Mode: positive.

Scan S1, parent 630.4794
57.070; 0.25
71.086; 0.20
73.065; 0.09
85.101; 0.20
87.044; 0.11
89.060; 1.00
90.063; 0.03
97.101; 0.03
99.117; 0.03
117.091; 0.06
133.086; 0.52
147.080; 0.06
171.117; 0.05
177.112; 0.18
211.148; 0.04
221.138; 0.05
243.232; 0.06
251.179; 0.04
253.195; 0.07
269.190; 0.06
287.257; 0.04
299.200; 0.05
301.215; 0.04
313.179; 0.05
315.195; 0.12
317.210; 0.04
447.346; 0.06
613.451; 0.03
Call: [M+NH4]+ of C31H64O11; a weak lead is CCCCCCCCCCCOCCOCCOCCOCCOCCOCCOCCOCCOCCOCCO or something close to it. Class: Organooxygen compounds. Confidence 0.58. RT 321 s.
Peak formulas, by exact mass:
- 57.070 C4H9+
- 71.086 C5H11+
- 73.065 C4H9O+
- 85.101 C6H13+
- 87.044 C4H7O2+
- 89.060 C4H9O2+
- 117.091 C6H13O2+
- 133.086 C6H13O3+
- 147.080 C10H11O+
- 171.117 C13H15+
- 177.112 C8H17O4+
- 211.148 C16H19+
- 221.138 C10H21O5+
- 243.232 C15H31O2+
- 251.179 C19H23+
- 253.195 C19H25+
- 269.190 C19H25O+
- 287.257 C17H35O3+
- 299.200 C20H27O2+
- 313.179 C20H25O3+
- 315.195 C20H27O3+
Possible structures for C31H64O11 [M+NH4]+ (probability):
- CCCCCCCCCCCOCCOCCOCCOCCOCCOCCOCCOCCOCCOCCO 0.58
- something else 0.42

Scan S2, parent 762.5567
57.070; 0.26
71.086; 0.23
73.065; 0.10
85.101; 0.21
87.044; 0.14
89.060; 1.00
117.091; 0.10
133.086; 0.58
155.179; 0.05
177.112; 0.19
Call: Ion C37H80NO14+, likely [M+NH4]+ of C37H76O14; structure open. Confidence 0.88. RT 319 s.
Peak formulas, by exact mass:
- 57.070 C4H9+
- 71.086 C5H11+
- 73.065 C4H9O+
- 85.101 C6H13+
- 87.044 C4H7O2+
- 89.060 C4H9O2+
- 117.091 C6H13O2+
- 133.086 C6H13O3+
- 155.179 C11H23+
- 177.112 C8H17O4+
Possible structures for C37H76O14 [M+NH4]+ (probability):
- CCCCCCCCCCCOCCOCCOCCOCCOCCOCCOCCOCCOCCOCCOCCOCCOCCO 0.46
- something else 0.54

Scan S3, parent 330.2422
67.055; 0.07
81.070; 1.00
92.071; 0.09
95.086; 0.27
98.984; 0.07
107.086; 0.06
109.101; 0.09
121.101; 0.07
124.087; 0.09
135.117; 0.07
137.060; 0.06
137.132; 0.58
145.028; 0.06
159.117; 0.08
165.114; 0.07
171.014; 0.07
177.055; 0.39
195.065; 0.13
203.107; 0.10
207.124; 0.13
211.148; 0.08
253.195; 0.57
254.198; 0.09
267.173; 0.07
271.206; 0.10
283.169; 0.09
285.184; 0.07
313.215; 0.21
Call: Ion formula probably C21H32NO2+. This ion alone may not settle the call. Confidence 0.72. RT 321 s.
Peak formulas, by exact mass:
- 67.055 C5H7+
- 81.070 C6H9+
- 92.071 C3H10NO2+
- 95.086 C7H11+
- 107.086 C8H11+
- 109.101 C8H13+
- 121.101 C9H13+
- 135.117 C10H15+
- 137.060 C8H9O2+
- 137.132 C10H17+
- 145.028 C9H5O2+
- 159.117 C12H15+
- 203.107 C13H15O2+
- 207.124 C12H17NO2+•
- 211.148 C16H19+
- 253.195 C19H25+
- 267.173 C19H23O+
- 271.206 C19H27O+
- 285.184 C19H25O2+
- 313.215 C21H29O2+

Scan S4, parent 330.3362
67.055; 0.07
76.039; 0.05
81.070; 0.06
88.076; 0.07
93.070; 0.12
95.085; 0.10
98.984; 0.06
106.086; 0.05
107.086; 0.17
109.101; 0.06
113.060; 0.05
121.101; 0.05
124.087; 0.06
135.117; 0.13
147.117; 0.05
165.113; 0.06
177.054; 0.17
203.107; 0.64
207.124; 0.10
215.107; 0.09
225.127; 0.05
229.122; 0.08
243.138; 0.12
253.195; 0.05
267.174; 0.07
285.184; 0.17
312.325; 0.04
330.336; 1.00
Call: The ion is C20H44NO2+. This scan alone may not settle the call. RT 317 s.

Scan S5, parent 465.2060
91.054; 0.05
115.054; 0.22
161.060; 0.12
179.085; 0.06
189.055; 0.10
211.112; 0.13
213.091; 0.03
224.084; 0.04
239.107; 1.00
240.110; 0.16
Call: Small ions: 115.054 C9H7+. Candidate ion formulas, none certain: C19H33N2O11+ 0.13. RT 315 s.

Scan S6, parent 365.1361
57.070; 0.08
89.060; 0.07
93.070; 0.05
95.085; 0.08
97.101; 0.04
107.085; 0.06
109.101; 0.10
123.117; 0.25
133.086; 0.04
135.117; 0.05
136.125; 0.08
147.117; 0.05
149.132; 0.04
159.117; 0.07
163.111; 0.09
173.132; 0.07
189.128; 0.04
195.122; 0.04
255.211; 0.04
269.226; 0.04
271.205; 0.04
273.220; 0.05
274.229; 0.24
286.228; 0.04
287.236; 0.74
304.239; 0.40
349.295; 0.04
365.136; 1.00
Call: The ion is C20H22NaO5+. This ion alone may not settle the call. Some main peaks are unassigned, so the spectrum may be mixed. RT 317 s.

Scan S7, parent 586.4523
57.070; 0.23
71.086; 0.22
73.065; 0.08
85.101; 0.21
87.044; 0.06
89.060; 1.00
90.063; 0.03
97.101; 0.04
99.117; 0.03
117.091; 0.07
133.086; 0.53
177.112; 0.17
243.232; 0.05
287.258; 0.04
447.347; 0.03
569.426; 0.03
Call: [M+NH4]+ of C29H60O10; a weak lead is CCCCCCCCCCCOCCOCCOCCOCCOCCOCCOCCOCCOCCO or something close to it. Class: Organooxygen compounds. Confidence 0.52. RT 320 s.
Peak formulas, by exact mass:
- 57.070 C4H9+
- 71.086 C5H11+
- 73.065 C4H9O+
- 85.101 C6H13+
- 87.044 C4H7O2+
- 89.060 C4H9O2+
- 117.091 C6H13O2+
- 133.086 C6H13O3+
- 177.112 C8H17O4+
- 243.232 C15H31O2+
- 287.258 C17H35O3+
Possible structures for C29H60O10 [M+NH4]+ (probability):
- CCCCCCCCCCCOCCOCCOCCOCCOCCOCCOCCOCCOCCO 0.52
- something else 0.48

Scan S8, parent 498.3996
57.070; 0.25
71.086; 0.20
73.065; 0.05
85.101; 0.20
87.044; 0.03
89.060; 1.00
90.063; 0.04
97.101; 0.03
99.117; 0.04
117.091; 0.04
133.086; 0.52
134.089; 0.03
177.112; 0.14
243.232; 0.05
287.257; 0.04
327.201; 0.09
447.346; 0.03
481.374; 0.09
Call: [M+NH4]+ of C25H52O8; a weak lead is CCCCCCCCCCCOCCOCCOCCOCCOCCOCCOCCO or something close to it. Class: Organooxygen compounds. Confidence 0.52. RT 321 s.
Peak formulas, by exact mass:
- 57.070 C4H9+
- 71.086 C5H11+
- 73.065 C4H9O+
- 85.101 C6H13+
- 89.060 C4H9O2+
- 133.086 C6H13O3+
- 177.112 C8H17O4+
- 243.232 C15H31O2+
- 327.201 C14H31O8+
- 481.374 C25H53O8+
Possible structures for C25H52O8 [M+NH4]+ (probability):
- CCCCCCCCCCOCC(C)OCCOCCOCCOCCOCCOCCO 0.30
- CCCCCCCCCCCOCCOCCOCCOCCOCCOCCOCCO 0.12
- something else 0.58

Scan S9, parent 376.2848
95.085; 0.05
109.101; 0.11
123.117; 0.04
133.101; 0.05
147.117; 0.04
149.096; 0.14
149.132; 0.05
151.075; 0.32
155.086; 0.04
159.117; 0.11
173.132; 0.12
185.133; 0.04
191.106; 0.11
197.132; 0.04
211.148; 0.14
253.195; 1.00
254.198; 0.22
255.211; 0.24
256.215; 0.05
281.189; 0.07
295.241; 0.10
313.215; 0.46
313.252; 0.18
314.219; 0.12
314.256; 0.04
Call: Ion C23H38NO3+, likely [M+NH4]+ of C23H34O3; structure open. Confidence 0.91. RT 319 s.
Peak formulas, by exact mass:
- 95.085 C7H11+
- 109.101 C8H13+
- 133.101 C10H13+
- 149.096 C10H13O+
- 149.132 C11H17+
- 151.075 C9H11O2+
- 159.117 C12H15+
- 173.132 C13H17+
- 185.133 C14H17+
- 191.106 C12H15O2+
- 255.211 C19H27+
- 281.189 C20H25O+
- 295.241 C22H31+
- 313.215 C21H29O2+
- 313.252 C22H33O+
Possible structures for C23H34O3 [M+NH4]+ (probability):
- CCOC1CC2C(C)(C(=O)OC)CCCC2(C)c2ccc(C(C)C)cc21 (in silico) 0.11
- something else 0.89

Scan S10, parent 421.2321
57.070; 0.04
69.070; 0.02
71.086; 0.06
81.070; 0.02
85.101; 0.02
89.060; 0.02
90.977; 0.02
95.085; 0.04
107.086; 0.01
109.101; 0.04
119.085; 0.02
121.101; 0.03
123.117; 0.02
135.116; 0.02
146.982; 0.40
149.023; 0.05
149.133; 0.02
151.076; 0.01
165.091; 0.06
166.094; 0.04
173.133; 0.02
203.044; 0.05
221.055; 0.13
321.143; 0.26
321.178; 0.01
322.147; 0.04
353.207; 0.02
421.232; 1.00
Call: Likely Tri(butoxyethyl)phosphate, CCCCOCCOP(=O)(OCCOCCCC)OCCOCCCC (C18H39O7P, [M+Na]+). Confidence 0.80. RT 318 s.
Peak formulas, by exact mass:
- 57.070 C4H9+
- 69.070 C5H9+
- 71.086 C5H11+
- 81.070 C6H9+
- 85.101 C6H13+
- 89.060 C4H9O2+
- 95.085 C7H11+
- 109.101 C8H13+
- 119.085 C9H11+
- 121.101 C9H13+
- 123.117 C9H15+
- 146.982 C2H5NaO4P+
- 149.133 C11H17+
- 165.091 C10H13O2+
- 173.133 C13H17+
- 203.044 C6H13NaO4P+
- 221.055 C6H15NaO5P+
- 321.143 C12H27NaO6P+
- 421.232 C18H39NaO7P+ (precursor)
Possible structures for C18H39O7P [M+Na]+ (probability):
- Tri(butoxyethyl)phosphate, CCCCOCCOP(=O)(OCCOCCCC)OCCOCCCC 0.80
- tris[2-(2-methylpropoxy)ethyl] phosphate, CC(C)COCCOP(=O)(OCCOCC(C)C)OCCOCC(C)C 0.04
- tris(6-hydroxyhexyl) phosphate, O=P(OCCCCCCO)(OCCCCCCO)OCCCCCCO 0.04
- something else 0.12

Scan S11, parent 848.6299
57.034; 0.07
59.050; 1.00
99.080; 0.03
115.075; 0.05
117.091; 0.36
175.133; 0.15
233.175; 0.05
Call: Likely CC(O)COC(C)COC(C)COC(C)COC(C)COC(C)COC(C)COC(C)COC(C)COC(C)COC(C)COC(C)COC(C)COC(C)CO (C42H86O15, [M+NH4]+). Class: Organooxygen compounds. Confidence 0.78. RT 316 s.
Peak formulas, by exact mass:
- 57.034 C3H5O+
- 59.050 C3H7O+
- 115.075 C6H11O2+
- 117.091 C6H13O2+
- 175.133 C9H19O3+
- 233.175 C12H25O4+
Possible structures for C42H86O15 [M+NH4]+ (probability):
- CC(O)COC(C)COC(C)COC(C)COC(C)COC(C)COC(C)COC(C)COC(C)COC(C)COC(C)COC(C)COC(C)COC(C)CO 0.78
- something else 0.22

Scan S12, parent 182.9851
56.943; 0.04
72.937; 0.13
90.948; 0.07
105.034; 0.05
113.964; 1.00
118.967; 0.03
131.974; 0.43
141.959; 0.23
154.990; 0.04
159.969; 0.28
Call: Reads as inorganic or metal-containing ion. Confidence 0.80. RT 317 s.

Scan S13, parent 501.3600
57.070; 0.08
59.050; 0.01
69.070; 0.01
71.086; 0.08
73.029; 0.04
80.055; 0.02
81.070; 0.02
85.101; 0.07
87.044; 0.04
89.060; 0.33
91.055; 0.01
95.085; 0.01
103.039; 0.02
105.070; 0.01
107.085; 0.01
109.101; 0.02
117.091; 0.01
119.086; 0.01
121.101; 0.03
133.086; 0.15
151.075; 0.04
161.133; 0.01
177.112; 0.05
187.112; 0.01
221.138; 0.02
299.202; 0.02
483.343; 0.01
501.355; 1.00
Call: Ion formula probably C31H49O5+. This scan alone may not settle the call. Confidence 0.58. RT 315 s.
Peak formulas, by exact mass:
- 57.070 C4H9+
- 59.050 C3H7O+
- 71.086 C5H11+
- 73.029 C3H5O2+
- 81.070 C6H9+
- 85.101 C6H13+
- 87.044 C4H7O2+
- 95.085 C7H11+
- 103.039 C4H7O3+
- 109.101 C8H13+
- 121.101 C9H13+
- 151.075 C9H11O2+
- 187.112 C13H15O+
- 299.202 C20H27O2+
- 483.343 C31H47O4+
- 501.355 C31H49O5+ (precursor)

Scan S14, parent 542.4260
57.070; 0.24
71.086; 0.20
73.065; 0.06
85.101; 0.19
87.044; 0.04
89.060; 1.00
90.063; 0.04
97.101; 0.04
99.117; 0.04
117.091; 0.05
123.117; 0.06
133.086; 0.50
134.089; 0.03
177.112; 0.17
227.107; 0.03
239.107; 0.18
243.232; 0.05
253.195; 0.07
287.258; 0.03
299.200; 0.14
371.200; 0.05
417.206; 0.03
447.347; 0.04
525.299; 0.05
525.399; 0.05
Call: [M+NH4]+ of C27H56O9; a weak lead is CCCCCCCCCCCOCCOCCOCCOCCOCCOCCOCCOCCO or something close to it. Confidence 0.58. RT 321 s.
Peak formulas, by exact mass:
- 57.070 C4H9+
- 71.086 C5H11+
- 73.065 C4H9O+
- 85.101 C6H13+
- 87.044 C4H7O2+
- 89.060 C4H9O2+
- 117.091 C6H13O2+
- 123.117 C9H15+
- 133.086 C6H13O3+
- 177.112 C8H17O4+
- 243.232 C15H31O2+
- 253.195 C19H25+
- 525.399 C27H57O9+
Possible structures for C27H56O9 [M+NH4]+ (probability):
- CCCCCCCCCCCOCCOCCOCCOCCOCCOCCOCCOCCO 0.58
- something else 0.42

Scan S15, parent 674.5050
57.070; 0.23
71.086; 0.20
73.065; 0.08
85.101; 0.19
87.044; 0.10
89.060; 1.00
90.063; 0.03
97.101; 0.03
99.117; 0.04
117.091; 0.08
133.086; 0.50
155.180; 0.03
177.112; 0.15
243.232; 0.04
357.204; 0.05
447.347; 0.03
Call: [M+NH4]+ of C33H68O12; a weak lead is CCCCCCCCCCCOCCOCCOCCOCCOCCOCCOCCOCCOCCOCCOCCO or something close to it. Class: Organooxygen compounds. Confidence 0.65. RT 320 s.
Peak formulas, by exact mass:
- 57.070 C4H9+
- 71.086 C5H11+
- 73.065 C4H9O+
- 85.101 C6H13+
- 87.044 C4H7O2+
- 89.060 C4H9O2+
- 117.091 C6H13O2+
- 133.086 C6H13O3+
- 177.112 C8H17O4+
- 243.232 C15H31O2+
- 357.204 C22H29O4+
Possible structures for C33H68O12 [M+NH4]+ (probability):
- CCCCCCCCCCCOCCOCCOCCOCCOCCOCCOCCOCCOCCOCCOCCO 0.65
- something else 0.35

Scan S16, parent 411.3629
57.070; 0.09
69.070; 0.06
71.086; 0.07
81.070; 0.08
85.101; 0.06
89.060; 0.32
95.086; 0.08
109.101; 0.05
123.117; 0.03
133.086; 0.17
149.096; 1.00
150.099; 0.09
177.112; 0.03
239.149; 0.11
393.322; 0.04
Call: Small ions: 109.101 C8H13+, 95.086 C7H11+, 89.060 C4H9O2+, 85.101 C6H13+, 81.070 C6H9+, 71.086 C5H11+, 69.070 C5H9+, 57.070 C4H9+. Possible markers: 89.060 (polyethylene glycol unit). RT 320 s.

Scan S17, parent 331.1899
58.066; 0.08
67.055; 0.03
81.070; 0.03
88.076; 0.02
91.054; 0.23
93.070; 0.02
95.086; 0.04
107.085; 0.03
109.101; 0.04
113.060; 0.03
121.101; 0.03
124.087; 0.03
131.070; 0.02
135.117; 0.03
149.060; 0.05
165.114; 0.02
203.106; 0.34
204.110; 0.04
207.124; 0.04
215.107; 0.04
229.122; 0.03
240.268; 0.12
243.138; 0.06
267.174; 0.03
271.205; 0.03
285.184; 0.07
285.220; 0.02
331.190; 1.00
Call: Ion C20H27O4+, likely [M+H]+ of C20H26O4; structure open. Confidence 0.82. RT 317 s.
Peak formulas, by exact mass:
- 67.055 C5H7+
- 81.070 C6H9+
- 91.054 C7H7+
- 93.070 C7H9+
- 95.086 C7H11+
- 107.085 C8H11+
- 109.101 C8H13+
- 113.060 C6H9O2+
- 121.101 C9H13+
- 131.070 C6H11O3+
- 135.117 C10H15+
- 149.060 C9H9O2+
- 203.106 C13H15O2+
- 215.107 C14H15O2+
- 229.122 C15H17O2+
- 243.138 C16H19O2+
- 267.174 C19H23O+
- 285.184 C19H25O2+
- 331.190 C20H27O4+ (precursor)

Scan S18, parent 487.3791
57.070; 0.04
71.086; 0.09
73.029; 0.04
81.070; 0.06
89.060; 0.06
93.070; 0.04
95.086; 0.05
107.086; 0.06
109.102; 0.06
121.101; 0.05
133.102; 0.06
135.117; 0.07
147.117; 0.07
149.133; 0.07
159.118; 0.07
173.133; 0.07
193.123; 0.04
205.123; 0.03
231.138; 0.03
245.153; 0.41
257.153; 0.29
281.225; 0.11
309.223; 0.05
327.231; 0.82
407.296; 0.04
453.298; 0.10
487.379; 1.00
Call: Ion formula probably C31H51O4+. This scan alone may not settle the call. Confidence 0.76. RT 322 s.
Peak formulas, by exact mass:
- 57.070 C4H9+
- 71.086 C5H11+
- 73.029 C3H5O2+
- 81.070 C6H9+
- 93.070 C7H9+
- 95.086 C7H11+
- 107.086 C8H11+
- 109.102 C8H13+
- 121.101 C9H13+
- 133.102 C10H13+
- 135.117 C10H15+
- 147.117 C11H15+
- 149.133 C11H17+
- 159.118 C12H15+
- 173.133 C13H17+
- 193.123 C12H17O2+
- 245.153 C16H21O2+
- 257.153 C17H21O2+
- 281.225 C21H29+
- 327.231 C22H31O2+
- 407.296 C28H39O2+
- 487.379 C31H51O4+ (precursor)

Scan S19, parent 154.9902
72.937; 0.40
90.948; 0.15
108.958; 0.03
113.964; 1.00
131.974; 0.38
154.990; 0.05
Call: Reads as inorganic or metal-containing ion. Confidence 0.80. RT 315 s.

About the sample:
Organism: Rattus norvegicus
Acquired on: Q Exactive
Material: feces
Study: ONR RatStudy
